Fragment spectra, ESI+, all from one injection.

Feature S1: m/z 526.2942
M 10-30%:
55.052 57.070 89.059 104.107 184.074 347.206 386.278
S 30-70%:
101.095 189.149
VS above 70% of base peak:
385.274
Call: Best ion formula, uncertain: C27H45NO7P+. Class: Glycerophospholipids. Observed at 14.8 min.
Peaks: 57.070 C4H9+; 101.095 C6H13O+; 104.107 C5H14NO+; 189.149 C10H21O3+; 385.274 C25H37O3+

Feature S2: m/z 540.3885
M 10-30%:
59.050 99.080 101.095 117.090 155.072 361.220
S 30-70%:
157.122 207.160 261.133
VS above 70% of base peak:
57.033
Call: By mass alone: 157.122 C9H17O2+, 59.050 C3H7O+, 57.033 C3H5O+. Formula: undetermined. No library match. Observed at 14.9 min.

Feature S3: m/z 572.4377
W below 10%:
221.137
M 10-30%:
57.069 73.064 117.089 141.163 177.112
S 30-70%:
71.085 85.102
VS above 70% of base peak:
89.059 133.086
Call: Tentatively CCCCCCCCCCOCCOCCOCCOCCOCCOCCOCCOCCOCCO or a related isomer (C28H58O10, [M+NH4]+). Class: Organooxygen compounds. Observed at 14.9 min.
Ranked candidates for C28H58O10 [M+NH4]+: 0.52 CCCCCCCCCCOCCOCCOCCOCCOCCOCCOCCOCCOCCO; 0.04 CC(C)CCCCCCCOCCOCCOCCOCCOCCOCCOCCOCCOCCO; 0.44 something else
Peaks: 57.069 C4H9+; 71.085 C5H11+; 73.064 C4H9O+; 85.102 C6H13+; 89.059 C4H9O2+; 133.086 C6H13O3+; 141.163 C10H21+; 177.112 C8H17O4+

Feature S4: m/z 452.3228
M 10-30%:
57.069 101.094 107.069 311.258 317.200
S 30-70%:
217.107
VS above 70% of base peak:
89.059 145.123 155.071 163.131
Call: Composition C22H46NO8+; not identified further. A better scan would help confirm this. Observed at 15.0 min.

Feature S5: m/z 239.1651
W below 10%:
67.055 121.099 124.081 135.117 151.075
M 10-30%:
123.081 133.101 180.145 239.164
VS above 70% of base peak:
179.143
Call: Ion C14H23O3+, likely [M+H]+ of C14H22O3; structure open. Observed at 14.9 min.
Ranked candidates for C14H22O3 [M+H]+: 0.12 CC(=O)OC1CC2(C)C(=CC1O)CCCC2C (in silico); 0.05 methyl 2-methyl-4-oxo-6-pentylcyclohex-2-ene-1-carboxylate, CCCCCC1CC(=O)C=C(C)C1C(=O)OC; 0.83 something else
Peaks: 67.055 C5H7+; 123.081 C8H11O+; 133.101 C10H13+; 135.117 C10H15+; 151.075 C9H11O2+ (loss of C5H12O); 179.143 C12H19O+ (loss of C2H4O2); 239.164 C14H23O3+ precursor

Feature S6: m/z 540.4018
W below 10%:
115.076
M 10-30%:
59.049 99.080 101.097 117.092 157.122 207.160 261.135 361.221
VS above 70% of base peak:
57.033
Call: By mass alone: 157.122 C9H17O2+, 115.076 C6H11O2+, 59.049 C3H7O+, 57.033 C3H5O+. Formula candidates: C29H54N3O6+ (68% of fragment height). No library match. Observed at 14.9 min.

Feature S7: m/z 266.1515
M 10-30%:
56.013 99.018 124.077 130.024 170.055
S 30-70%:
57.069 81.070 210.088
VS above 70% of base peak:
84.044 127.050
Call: Ion C13H20N3O3+, likely [M+H]+ of C13H19N3O3; structure open. Observed at 14.8 min.
Ranked candidates for C13H19N3O3 [M+H]+: 0.10 C=CCn1c(=O)n(CC=C)c(=O)n(C(C)(C)C)c1=O (in silico); 0.04 1-butyl-3,5-bis(prop-2-enyl)-1,3,5-triazinane-2,4,6-trione, C=CCn1c(=O)n(CC=C)c(=O)n(CCCC)c1=O; 0.86 something else
Peaks: 56.013 C2H2NO+; 57.069 C4H9+; 81.070 C6H9+; 84.044 C4H6NO+; 127.050 C5H7N2O2+; 130.024 C3H4N3O3+; 210.088 C9H12N3O3+ (loss of C4H8)

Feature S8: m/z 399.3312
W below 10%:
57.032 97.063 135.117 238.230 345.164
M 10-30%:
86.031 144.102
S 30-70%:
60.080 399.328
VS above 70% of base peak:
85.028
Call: By mass alone: 144.102 C7H14NO2+, 85.028 C4H5O2+. Often a marker: 85.028 (the acylcarnitine marker); isomers are possible. Formula: undetermined. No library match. Observed at 15.0 min.

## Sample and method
Species: Homo sapiens
Mass spectrometer: 6545 Q-TOF LC/MS
Preparation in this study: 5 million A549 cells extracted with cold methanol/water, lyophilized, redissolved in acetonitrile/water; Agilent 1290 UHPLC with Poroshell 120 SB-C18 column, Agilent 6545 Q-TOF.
This injection: material: lung cancer cell lysate; strain: A549
Dataset: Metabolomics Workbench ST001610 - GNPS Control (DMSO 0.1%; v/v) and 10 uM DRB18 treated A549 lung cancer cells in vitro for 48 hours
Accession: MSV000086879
